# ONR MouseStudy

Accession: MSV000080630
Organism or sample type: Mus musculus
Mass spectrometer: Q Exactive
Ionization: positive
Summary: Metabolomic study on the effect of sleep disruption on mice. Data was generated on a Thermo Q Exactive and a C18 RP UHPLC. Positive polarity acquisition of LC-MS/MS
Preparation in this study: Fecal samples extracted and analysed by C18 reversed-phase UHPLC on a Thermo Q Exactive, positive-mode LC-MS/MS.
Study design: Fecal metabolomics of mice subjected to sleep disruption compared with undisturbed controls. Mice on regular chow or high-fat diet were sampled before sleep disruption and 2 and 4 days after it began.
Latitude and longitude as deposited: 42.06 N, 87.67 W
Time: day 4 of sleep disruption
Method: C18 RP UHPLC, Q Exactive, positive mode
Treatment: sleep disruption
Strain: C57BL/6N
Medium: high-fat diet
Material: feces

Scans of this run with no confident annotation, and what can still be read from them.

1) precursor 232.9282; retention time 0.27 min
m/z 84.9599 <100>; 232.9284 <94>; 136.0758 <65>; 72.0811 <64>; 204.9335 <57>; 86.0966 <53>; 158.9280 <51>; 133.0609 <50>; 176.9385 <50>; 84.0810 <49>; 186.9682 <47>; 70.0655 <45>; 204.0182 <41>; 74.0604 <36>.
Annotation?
Losses from the precursor: CO to 204.9335, C2H2O3 to 158.9280. Formula: undetermined. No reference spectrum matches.

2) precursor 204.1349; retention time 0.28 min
m/z 204.1346 <100> precursor; 199.9899 <51>; 84.0810 <44> C5H10N+; 181.9788 <38>; 158.1290 <35> C7H16N3O+; 129.1023 <28> C6H13N2O+; 72.0811 <26> C4H10N+; 179.9911 <21>; 116.0707 <18> C5H10NO2+; 130.0864 <18> C6H12NO2+; 84.9599 <16>; 134.0813 <14> C5H12NO3+; 70.0655 <13> C4H8N+; 84.0446 <12> C4H6NO+.
What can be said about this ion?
Tentative composition C8H18N3O3+. This scan alone may not settle the call.

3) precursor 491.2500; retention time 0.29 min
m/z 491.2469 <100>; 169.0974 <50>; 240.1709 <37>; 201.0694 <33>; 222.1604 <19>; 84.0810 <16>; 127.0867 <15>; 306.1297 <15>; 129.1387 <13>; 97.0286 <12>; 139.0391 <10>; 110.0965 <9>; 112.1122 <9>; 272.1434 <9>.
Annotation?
Low-mass fragments fit 129.1387 C7H17N2+, 112.1122 C7H14N+, 110.0965 C7H12N+, 84.0810 C5H10N+. Formula: undetermined. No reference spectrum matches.

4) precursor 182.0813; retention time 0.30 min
m/z 136.0758 <100> C8H10NO+ tyrosine immonium; 165.0548 <43> C9H9O3+; 123.0441 <37> C7H7O2+; 113.9638 <30>; 159.0133 <21>; 119.0492 <20> C8H7O+; 147.0442 <19> C9H7O2+; 137.0793 <10>; 131.9743 <10>; 159.9694 <8>; 141.9587 <7>; 128.0193 <7>; 72.9375 <7>; 84.0810 <6> C5H10N+.
Which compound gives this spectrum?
[M+H]+ of C9H11NO3, probably Tyrosine, NC(Cc1ccc(O)cc1)C(=O)O.
Candidates for C9H11NO3 [M+H]+, with the chance of each: Tyrosine, NC(Cc1ccc(O)cc1)C(=O)O: 0.75 | other: 0.25

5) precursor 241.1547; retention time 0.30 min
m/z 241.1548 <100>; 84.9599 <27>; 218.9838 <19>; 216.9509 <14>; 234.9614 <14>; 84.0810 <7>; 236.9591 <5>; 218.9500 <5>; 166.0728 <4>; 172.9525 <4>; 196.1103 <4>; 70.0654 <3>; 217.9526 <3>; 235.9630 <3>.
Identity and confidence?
Tentative composition C12H21N2O3+. This scan alone may not settle the call.

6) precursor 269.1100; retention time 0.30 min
m/z 134.0271 <100>; 269.1099 <87> precursor; 110.0714 <51>; 84.0810 <39> C5H10N+; 88.0217 <31>; 136.0753 <28> C8H10NO+; 56.0501 <23> C3H6N+; 136.0614 <23> C4H10NO4+; 156.0770 <21>; 130.0864 <21> C6H12NO2+; 70.0655 <19> C4H8N+; 60.0449 <18> C2H6NO+; 86.0966 <17> C5H12N+; 72.0811 <15> C4H10N+.
Best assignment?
Ion C10H18N2NaO5+, likely [M+Na]+ of C10H18N2O5; structure open. Class: Carboxylic acids and derivatives. This ion alone may not settle the call.

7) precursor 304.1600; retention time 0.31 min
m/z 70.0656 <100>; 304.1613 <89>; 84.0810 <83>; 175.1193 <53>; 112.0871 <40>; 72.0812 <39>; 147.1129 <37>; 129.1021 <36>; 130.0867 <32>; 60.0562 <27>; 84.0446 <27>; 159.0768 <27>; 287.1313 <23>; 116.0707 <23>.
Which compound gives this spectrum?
Low-mass fragments fit 116.0707 C5H10NO2+, 84.0810 C5H10N+, 84.0446 C4H6NO+, 72.0812 C4H10N+, 70.0656 C4H8N+. Formula: undetermined. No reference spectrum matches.

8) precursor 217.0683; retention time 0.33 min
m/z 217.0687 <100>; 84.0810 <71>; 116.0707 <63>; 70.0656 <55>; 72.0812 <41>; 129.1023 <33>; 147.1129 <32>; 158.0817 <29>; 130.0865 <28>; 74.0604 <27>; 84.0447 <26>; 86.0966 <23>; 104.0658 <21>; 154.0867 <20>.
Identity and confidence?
Low-mass fragments fit 84.0447 C4H6NO+, 74.0604 C3H8NO+, 70.0656 C4H8N+. Formula: undetermined. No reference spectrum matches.
